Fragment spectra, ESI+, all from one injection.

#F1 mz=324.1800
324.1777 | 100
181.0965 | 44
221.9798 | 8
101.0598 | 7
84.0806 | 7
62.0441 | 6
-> Low-mass fragments fit 101.0598 C5H9O2+, 84.0806 C5H10N+. Often a marker: 84.0806 (lysine or pipecolate immonium); isomers are possible. RT 2.6 min.

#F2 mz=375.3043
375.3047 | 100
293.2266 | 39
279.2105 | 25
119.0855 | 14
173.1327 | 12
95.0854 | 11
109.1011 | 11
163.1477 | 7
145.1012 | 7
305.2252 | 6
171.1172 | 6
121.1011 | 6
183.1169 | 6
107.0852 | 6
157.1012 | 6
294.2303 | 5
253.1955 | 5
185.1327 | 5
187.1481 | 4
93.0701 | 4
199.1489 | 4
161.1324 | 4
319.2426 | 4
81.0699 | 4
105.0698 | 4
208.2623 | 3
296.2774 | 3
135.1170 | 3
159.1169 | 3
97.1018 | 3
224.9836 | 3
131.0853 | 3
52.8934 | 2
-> Composition C28H39+; not identified further. A better scan would help confirm this. Estimated probability 0.94. RT 6.1 min.
Assigned peaks: 81.0699 C6H9+; 93.0701 C7H9+; 95.0854 C7H11+; 97.1018 C7H13+; 105.0698 C8H9+; 107.0852 C8H11+; 109.1011 C8H13+; 119.0855 C9H11+; 121.1011 C9H13+; 131.0853 C10H11+; 135.1170 C10H15+; 145.1012 C11H13+; 157.1012 C12H13+; 159.1169 C12H15+; 161.1324 C12H17+; 163.1477 C12H19+; 171.1172 C13H15+; 173.1327 C13H17+; 183.1169 C14H15+; 185.1327 C14H17+; 187.1481 C14H19+; 199.1489 C15H19+; 253.1955 C19H25+; 279.2105 C21H27+ (loss of C7H12); 293.2266 C22H29+ (loss of C6H10); 305.2252 C23H29+ (loss of C5H10); 319.2426 C24H31+ (loss of C4H8); 375.3047 C28H39+ precursor

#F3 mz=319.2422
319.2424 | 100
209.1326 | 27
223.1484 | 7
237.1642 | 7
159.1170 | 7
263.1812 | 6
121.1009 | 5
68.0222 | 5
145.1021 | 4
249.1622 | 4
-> Ion formula probably C24H31+. Estimated probability 0.69. RT 4.4 min.
Assigned peaks: 121.1009 C9H13+; 145.1021 C11H13+; 159.1170 C12H15+; 209.1326 C16H17+; 223.1484 C17H19+ (loss of C7H12); 237.1642 C18H21+ (loss of C6H10); 319.2424 C24H31+ precursor

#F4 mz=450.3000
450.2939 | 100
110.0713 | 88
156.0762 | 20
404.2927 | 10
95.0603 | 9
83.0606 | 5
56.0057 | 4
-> Low-mass fragments fit 156.0762 C6H10N3O2+, 110.0713 C5H8N3+, 95.0603 C5H7N2+, 83.0606 C4H7N2+. Often a marker: 110.0713 (histidine immonium); isomers are possible. RT 3.9 min.

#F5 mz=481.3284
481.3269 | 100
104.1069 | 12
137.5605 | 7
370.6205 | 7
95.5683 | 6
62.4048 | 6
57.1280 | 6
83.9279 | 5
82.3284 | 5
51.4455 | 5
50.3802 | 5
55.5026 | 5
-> Composition C29H46NaO4+; not identified further. Another ion of the same compound would help confirm this. RT 6.5 min.

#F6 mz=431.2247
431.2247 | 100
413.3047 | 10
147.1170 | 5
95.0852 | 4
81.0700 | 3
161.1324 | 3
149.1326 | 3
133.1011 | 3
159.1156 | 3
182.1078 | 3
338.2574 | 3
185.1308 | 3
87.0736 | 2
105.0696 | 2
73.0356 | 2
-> Low-mass fragments fit 161.1324 C12H17+, 149.1326 C11H17+, 147.1170 C11H15+, 133.1011 C10H13+, 105.0696 C8H9+, 95.0852 C7H11+, 81.0700 C6H9+. RT 4.7 min.

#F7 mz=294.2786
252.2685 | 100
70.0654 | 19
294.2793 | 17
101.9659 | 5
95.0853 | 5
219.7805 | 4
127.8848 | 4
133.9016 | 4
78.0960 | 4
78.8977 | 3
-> Ion formula probably C19H36NO+. Estimated probability 0.87. RT 6.7 min.
Assigned peaks: 70.0654 C4H8N+; 95.0853 C7H11+; 252.2685 C17H34N+ (loss of C2H2O); 294.2793 C19H36NO+ precursor
Possible structures for C19H35NO [M+H]+ (probability): 0.17 N-[(8Z,11Z)-heptadeca-8,11-dienyl]acetamide, CCCCCC=CCC=CCCCCCCCNC(C)=O; 0.12 1-methyl-2-nonyl-2,3,4a,5,6,7,8,8a-octahydroquinolin-4-one, CCCCCCCCCC1CC(=O)C2CCCCC2N1C; 0.05 1-(4-dodecan-6-ylidenepiperidin-1-yl)ethanone, CCCCCCC(CCCCC)=C1CCN(C(C)=O)CC1; 0.04 hydroxy perhexiline, OC1CCC(C(CC2CCCCN2)C2CCCCC2)CC1; 0.62 none of these

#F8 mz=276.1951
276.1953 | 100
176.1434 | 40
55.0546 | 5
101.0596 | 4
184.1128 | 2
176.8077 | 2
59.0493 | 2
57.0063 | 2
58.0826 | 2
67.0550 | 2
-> Ion formula probably C17H26NO2+. Estimated probability 0.79. RT 3.5 min.
Assigned peaks: 55.0546 C4H7+; 59.0493 C3H7O+; 67.0550 C5H7+; 101.0596 C5H9O2+; 176.1434 C12H18N+; 276.1953 C17H26NO2+ precursor

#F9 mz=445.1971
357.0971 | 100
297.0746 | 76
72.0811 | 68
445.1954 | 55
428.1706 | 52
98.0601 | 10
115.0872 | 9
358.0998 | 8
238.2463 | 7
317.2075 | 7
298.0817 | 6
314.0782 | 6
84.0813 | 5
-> Mass differences fit NH3 to 428.1706. Ranked ion formulas (unconfirmed): C23H29N2O7+ (81% of fragment height); C18H34N2NaO7S+ (90% of fragment height). Under C23H29N2O7+: fragment formulas: 428.1706 C23H26NO7+, 357.0971 C19H17O7+, 297.0746 C17H13O5+, 115.0872 C5H11N2O+, 98.0601 C5H8NO+, 84.0813 C5H10N+, 72.0811 C4H10N+. RT 2.8 min.

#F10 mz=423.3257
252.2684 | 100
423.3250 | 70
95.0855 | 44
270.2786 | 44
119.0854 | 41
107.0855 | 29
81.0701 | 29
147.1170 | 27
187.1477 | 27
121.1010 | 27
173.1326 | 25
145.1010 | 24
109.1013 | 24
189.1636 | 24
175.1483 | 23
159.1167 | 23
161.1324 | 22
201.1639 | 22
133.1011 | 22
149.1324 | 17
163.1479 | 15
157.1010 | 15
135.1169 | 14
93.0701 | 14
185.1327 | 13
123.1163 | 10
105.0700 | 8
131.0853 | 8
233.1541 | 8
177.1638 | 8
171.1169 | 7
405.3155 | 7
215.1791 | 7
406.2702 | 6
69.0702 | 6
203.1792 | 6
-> Ion formula probably C29H43O2+. A better scan would help confirm this. Estimated probability 0.87. RT 6.1 min.
Assigned peaks: 69.0702 C5H9+; 81.0701 C6H9+; 93.0701 C7H9+; 95.0855 C7H11+; 105.0700 C8H9+; 107.0855 C8H11+; 109.1013 C8H13+; 119.0854 C9H11+; 121.1010 C9H13+; 123.1163 C9H15+; 131.0853 C10H11+; 133.1011 C10H13+; 135.1169 C10H15+; 145.1010 C11H13+; 147.1170 C11H15+; 149.1324 C11H17+; 157.1010 C12H13+; 159.1167 C12H15+; 161.1324 C12H17+; 163.1479 C12H19+; 171.1169 C13H15+; 173.1326 C13H17+; 175.1483 C13H19+; 177.1638 C13H21+; 185.1327 C14H17+; 187.1477 C14H19+; 189.1636 C14H21+; 201.1639 C15H21+; 203.1792 C15H23+; 215.1791 C16H23+; 233.1541 C15H21O2+; 405.3155 C29H41O+ (loss of H2O); 423.3250 C29H43O2+ precursor

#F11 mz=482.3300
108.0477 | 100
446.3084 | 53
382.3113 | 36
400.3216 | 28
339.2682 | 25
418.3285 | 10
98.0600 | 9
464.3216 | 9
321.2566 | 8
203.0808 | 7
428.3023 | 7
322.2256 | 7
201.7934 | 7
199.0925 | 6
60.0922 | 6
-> Tentatively CC(CCC(=O)NCCS(C)=O)C1CCC2C3C(O)CC4CC(O)CCC4(C)C3CCC12C or a related isomer (C27H47NO4S, [M+H]+). Estimated probability 0.50. RT 4.4 min.
Assigned peaks: 98.0600 C5H8NO+; 108.0477 C3H10NOS+; 321.2566 C24H33+; 339.2682 C24H35O+; 382.3113 C26H40NO+; 400.3216 C26H42NO2+ (loss of CH6O2S); 446.3084 C27H44NO2S+ (loss of 2 H2O)
Possible structures for C27H47NO4S [M+H]+ (probability): 0.20 CC(CCC(=O)NCCS(C)=O)C1CCC2C3C(O)CC4CC(O)CCC4(C)C3CCC12C; 0.15 CC(CCC(=O)NCCS(C)=O)C1CCC2C3CCC4CC(O)CCC4(C)C3CC(O)C12C; 0.04 CC(CCC(=O)NCCS(C)=O)C1CCC2C3CC(O)C4CC(O)CCC4(C)C3CCC12C (in silico); 0.61 none of these

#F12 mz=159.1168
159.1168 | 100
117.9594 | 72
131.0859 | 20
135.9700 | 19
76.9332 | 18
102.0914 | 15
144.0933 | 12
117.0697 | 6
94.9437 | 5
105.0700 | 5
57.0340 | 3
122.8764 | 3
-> Composition C12H15+; not identified further. A better scan would help confirm this. RT 6.0 min.

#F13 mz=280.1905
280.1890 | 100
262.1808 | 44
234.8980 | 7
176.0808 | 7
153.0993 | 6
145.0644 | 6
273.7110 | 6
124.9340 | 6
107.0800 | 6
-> Ion formula probably C16H26NO3+. Estimated probability 0.86. RT 3.5 min.
Assigned peaks: 145.0644 C10H9O+; 262.1808 C16H24NO2+ (loss of H2O); 280.1890 C16H26NO3+ precursor
Possible structures for C16H25NO3 [M+H]+ (probability): 0.11 CC1CC(O)C23CCCN4CCCC42C(=O)CC3C1O; 0.07 CC1CC(O)C2(CCCN3CCCC32)C2CC(=O)OC12; 0.06 Serratezomine A, CC1CC2OC(=O)CC(C1O)C21CCCN2CCCC21; 0.04 CC1CC2CC(=O)C3CCCN4CCC(O)C2(O)C34C1; 0.72 none of these

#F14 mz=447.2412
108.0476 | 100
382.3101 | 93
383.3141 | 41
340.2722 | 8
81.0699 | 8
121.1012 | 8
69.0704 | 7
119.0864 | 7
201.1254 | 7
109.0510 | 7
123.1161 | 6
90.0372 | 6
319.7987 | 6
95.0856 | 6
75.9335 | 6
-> Low-mass fragments fit 123.1161 C9H15+, 121.1012 C9H13+, 95.0856 C7H11+, 81.0699 C6H9+, 69.0704 C5H9+. RT 4.4 min.

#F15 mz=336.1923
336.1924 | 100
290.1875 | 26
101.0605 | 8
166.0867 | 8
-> Ion formula probably C17H26N3O4+. Estimated probability 0.71. RT 2.9 min.
Assigned peaks: 101.0605 C5H9O2+; 166.0867 C9H12NO2+; 290.1875 C16H24N3O2+ (loss of CH2O2); 336.1924 C17H26N3O4+ precursor

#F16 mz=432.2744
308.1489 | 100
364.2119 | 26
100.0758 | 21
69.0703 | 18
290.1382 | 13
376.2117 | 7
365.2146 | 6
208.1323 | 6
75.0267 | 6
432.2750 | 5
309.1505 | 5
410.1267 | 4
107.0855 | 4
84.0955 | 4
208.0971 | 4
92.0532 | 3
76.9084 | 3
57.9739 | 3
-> Ion formula probably C25H38NO5+. Estimated probability 0.50. RT 6.0 min.
Assigned peaks: 69.0703 C5H9+; 100.0758 C5H10NO+; 208.1323 C12H18NO2+; 290.1382 C16H20NO4+; 308.1489 C16H22NO5+; 364.2119 C20H30NO5+ (loss of C5H8); 376.2117 C21H30NO5+ (loss of C4H8); 432.2750 C25H38NO5+ precursor

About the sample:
Species: Rattus
Acquired on: Q Exactive
Preparation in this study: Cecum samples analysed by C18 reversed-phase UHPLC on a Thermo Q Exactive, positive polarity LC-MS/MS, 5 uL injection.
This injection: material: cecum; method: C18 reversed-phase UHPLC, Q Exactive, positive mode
Data set: SEED - Rat Cecum
MassIVE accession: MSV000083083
